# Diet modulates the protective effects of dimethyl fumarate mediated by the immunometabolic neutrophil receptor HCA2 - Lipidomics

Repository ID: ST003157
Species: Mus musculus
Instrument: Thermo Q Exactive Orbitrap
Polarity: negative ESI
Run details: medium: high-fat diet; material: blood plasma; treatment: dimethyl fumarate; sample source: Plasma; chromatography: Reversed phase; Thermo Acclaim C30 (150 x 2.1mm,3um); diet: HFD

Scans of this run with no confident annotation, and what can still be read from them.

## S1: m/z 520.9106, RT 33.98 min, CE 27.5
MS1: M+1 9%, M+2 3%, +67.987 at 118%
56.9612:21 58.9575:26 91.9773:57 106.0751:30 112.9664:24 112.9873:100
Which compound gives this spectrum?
Likely inorganic or metal-containing ion. Confidence 0.80.

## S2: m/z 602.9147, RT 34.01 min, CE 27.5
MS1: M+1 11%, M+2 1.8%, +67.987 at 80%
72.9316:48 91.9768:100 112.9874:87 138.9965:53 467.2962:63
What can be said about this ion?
Likely inorganic or metal-containing ion. Confidence 0.65.

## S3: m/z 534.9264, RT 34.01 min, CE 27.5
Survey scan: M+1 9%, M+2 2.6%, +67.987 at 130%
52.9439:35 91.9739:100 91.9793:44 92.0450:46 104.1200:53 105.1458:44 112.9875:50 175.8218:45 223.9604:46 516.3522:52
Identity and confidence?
Likely inorganic or metal-containing ion. Confidence 0.65.
